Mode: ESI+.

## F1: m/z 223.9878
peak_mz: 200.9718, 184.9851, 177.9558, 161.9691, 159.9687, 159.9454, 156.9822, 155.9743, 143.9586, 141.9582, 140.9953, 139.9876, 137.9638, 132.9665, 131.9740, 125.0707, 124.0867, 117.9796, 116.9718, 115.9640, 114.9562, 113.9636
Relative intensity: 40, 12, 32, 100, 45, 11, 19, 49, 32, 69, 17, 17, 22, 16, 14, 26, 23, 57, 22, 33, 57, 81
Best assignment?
Likely inorganic or metal-containing ion. (p = 0.80). Elutes at 432 s.

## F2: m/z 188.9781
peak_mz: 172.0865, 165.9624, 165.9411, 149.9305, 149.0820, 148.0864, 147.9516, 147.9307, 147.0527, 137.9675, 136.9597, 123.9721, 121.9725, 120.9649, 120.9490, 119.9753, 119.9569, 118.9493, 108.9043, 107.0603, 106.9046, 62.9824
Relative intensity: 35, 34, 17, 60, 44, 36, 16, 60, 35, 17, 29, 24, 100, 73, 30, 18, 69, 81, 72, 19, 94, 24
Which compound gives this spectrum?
Likely inorganic or metal-containing ion. (p = 0.80). Elutes at 431 s.

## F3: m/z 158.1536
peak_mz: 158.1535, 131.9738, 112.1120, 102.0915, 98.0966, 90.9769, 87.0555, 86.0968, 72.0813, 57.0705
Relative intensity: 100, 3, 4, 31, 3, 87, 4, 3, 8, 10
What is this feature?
C9H20NO+; most likely C9H19NO as [M+H]+. No structure assigned. Elutes at 428 s.

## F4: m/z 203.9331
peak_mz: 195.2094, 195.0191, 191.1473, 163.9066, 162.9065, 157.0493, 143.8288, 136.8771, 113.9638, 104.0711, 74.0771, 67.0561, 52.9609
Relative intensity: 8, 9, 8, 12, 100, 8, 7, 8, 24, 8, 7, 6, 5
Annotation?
Likely inorganic or metal-containing ion. A better scan would help confirm this. (p = 0.78). Elutes at 427 s.

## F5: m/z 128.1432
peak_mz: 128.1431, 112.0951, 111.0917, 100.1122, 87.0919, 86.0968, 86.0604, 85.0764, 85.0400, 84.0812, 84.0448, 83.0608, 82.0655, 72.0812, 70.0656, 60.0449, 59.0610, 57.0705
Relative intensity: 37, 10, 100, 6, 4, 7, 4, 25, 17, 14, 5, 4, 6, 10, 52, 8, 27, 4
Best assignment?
C8H18N+; most likely C8H17N as [M+H]+. No structure assigned. Much of the strong signal is not assigned to this ion. Elutes at 423 s.

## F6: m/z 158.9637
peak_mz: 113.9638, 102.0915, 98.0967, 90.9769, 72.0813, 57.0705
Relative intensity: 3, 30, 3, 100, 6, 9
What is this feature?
Likely inorganic or metal-containing ion. (p = 0.80). Elutes at 427 s.

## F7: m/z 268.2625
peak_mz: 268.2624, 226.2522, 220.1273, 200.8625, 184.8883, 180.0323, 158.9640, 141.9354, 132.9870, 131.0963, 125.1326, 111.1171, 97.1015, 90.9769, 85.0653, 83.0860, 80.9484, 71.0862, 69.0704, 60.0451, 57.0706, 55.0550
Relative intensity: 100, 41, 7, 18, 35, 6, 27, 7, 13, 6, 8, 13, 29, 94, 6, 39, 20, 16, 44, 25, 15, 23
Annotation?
Tentative composition C17H34NO+. (p = 0.80). Elutes at 424 s.
Chance of each structure for C17H33NO [M+H]+: N-[(E)-pentadec-2-enyl]acetamide, CCCCCCCCCCCCC=CCNC(C)=O: 37% | not listed: 63%
Peak formulas, by exact mass: 268.2624 precursor | 226.2522 C15H32N+ (loss of C2H2O) | 125.1326 C9H17+ | 111.1171 C8H15+ | 97.1015 C7H13+ | 85.0653 C5H9O+ | 83.0860 C6H11+ | 71.0862 C5H11+ | 69.0704 C5H9+ | 60.0451 C2H6NO+ | 57.0706 C4H9+ | 55.0550 C4H7+

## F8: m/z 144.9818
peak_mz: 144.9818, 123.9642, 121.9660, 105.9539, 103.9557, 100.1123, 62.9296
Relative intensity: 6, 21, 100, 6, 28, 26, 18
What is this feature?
Likely inorganic or metal-containing ion. (p = 0.80). Elutes at 414 s.

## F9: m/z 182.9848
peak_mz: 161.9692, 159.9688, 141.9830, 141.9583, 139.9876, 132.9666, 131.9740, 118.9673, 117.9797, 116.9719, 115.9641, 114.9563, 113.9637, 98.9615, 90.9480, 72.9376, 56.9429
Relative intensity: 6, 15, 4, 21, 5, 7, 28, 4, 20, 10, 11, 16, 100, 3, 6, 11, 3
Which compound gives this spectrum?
Likely inorganic or metal-containing ion. (p = 0.80). Elutes at 426 s.

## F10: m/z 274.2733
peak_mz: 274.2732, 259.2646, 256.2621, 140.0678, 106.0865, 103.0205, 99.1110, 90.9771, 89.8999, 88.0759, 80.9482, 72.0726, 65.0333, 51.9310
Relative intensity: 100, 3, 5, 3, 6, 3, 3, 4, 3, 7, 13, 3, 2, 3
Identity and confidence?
The ion is C16H36NO2+. A better scan would help confirm this. Elutes at 419 s.

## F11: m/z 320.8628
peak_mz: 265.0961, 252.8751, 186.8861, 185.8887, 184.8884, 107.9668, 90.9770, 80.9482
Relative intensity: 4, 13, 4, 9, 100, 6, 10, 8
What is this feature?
Likely inorganic or metal-containing ion. (p = 0.80). Elutes at 428 s.

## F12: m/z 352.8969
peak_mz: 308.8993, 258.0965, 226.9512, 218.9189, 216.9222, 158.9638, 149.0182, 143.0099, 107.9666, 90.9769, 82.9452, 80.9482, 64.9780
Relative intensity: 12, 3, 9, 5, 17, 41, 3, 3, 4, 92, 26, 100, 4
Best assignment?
Likely inorganic or metal-containing ion. (p = 0.80). Elutes at 415 s.

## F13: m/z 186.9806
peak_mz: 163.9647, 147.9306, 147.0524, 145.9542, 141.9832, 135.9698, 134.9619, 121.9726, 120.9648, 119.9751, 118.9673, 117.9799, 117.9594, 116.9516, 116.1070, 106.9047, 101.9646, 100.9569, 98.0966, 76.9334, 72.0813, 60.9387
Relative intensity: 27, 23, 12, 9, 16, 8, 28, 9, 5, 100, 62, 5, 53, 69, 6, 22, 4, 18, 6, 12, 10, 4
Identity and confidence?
Likely inorganic or metal-containing ion. (p = 0.80). Elutes at 417 s.

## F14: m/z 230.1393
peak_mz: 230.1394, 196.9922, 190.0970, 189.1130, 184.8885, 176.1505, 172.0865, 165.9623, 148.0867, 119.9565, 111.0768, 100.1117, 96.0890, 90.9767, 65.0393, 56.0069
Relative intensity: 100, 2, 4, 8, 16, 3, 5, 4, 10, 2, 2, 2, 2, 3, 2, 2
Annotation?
The ion is C12H16N5+. A better scan would help confirm this. Elutes at 416 s.

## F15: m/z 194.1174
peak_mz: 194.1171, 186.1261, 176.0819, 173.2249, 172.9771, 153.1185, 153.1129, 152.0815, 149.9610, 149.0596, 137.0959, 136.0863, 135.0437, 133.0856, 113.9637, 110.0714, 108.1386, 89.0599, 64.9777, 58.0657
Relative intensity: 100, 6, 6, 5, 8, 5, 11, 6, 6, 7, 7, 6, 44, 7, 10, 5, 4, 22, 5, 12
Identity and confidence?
Tentative composition C11H16NO2+. (p = 0.60). Elutes at 428 s.
Peak formulas, by exact mass: 194.1171 precursor | 149.0596 C9H9O2+ (loss of C2H7N) | 137.0959 C9H13O+ (loss of C2H3NO) | 135.0437 C8H7O2+ (loss of C3H9N) | 58.0657 C3H8N+

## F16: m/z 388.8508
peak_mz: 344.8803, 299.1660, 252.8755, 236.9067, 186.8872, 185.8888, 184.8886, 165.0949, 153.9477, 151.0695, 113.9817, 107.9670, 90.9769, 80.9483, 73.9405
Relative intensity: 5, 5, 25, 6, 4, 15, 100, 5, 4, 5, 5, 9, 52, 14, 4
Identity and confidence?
Likely inorganic or metal-containing ion. (p = 0.80). Elutes at 415 s.

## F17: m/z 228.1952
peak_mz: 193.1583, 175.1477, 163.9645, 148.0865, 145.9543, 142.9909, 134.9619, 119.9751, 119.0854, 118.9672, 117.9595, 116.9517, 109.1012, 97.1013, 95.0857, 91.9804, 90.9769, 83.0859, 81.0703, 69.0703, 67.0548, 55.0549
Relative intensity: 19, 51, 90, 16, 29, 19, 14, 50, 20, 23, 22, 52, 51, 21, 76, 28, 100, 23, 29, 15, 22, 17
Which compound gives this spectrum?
Tentative composition C13H26NO2+. Much of the strong signal is not assigned to this ion. Elutes at 415 s.

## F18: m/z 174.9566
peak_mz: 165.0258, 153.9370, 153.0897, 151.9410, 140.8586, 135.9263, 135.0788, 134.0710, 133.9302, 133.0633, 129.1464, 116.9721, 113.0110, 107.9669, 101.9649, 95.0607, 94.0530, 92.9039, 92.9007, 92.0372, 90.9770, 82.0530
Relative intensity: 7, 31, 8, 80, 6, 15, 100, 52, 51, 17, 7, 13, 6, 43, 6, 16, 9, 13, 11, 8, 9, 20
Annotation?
Likely inorganic or metal-containing ion. A better scan would help confirm this. (p = 0.78). Elutes at 432 s.

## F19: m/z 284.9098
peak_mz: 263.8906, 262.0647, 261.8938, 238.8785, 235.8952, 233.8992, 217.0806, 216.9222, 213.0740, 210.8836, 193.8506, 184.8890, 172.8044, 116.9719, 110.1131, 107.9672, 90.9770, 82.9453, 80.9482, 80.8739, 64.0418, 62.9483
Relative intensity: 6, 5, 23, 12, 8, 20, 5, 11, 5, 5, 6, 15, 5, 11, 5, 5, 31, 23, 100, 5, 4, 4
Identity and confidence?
Likely inorganic or metal-containing ion. (p = 0.80). Elutes at 425 s.

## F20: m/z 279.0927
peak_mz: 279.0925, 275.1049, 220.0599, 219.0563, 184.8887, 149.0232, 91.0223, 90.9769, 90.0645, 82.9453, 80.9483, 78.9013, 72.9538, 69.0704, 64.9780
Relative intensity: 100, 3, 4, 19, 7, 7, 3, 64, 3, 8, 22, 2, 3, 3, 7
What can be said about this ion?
The ion is C18H16OP+. A better scan would help confirm this. Much of the strong signal is not assigned to this ion. Elutes at 429 s.

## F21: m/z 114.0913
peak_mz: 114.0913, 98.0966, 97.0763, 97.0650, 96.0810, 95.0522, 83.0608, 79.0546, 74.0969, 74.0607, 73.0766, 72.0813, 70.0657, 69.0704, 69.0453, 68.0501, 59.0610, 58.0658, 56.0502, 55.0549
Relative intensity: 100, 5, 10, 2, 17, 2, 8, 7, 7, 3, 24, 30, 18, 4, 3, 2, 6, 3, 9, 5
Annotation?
C6H12NO+; most likely C6H11NO as [M+H]+. No structure assigned. (p = 0.76). Elutes at 430 s.
Peak formulas, by exact mass: 114.0913 precursor | 97.0650 C6H9O+ (loss of NH3) | 96.0810 C6H10N+ (loss of H2O) | 79.0546 C6H7+ (loss of H2O + NH3) | 74.0607 C3H8NO+ (loss of C3H4) | 72.0813 C4H10N+ (loss of C2H2O) | 70.0657 C4H8N+ (loss of C2H4O) | 69.0704 C5H9+ (loss of CH3NO) | 68.0501 C4H6N+ (loss of C2H6O) | 58.0658 C3H8N+ (loss of C3H4O) | 56.0502 C3H6N+ (loss of C3H6O) | 55.0549 C4H7+ (loss of C2H5NO)

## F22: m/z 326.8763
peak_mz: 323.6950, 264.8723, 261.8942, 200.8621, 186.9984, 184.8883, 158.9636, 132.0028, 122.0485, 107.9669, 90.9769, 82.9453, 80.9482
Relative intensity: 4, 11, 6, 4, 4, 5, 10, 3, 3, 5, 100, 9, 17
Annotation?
Likely inorganic or metal-containing ion. (p = 0.80). Elutes at 418 s.

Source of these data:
Sample origin: Homo sapiens
Mass spectrometer: Q Exactive
Study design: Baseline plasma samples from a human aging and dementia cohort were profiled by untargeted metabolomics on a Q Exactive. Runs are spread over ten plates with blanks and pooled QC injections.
Material: blood plasma
Dataset: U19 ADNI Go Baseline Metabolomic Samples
Keywords: plasma
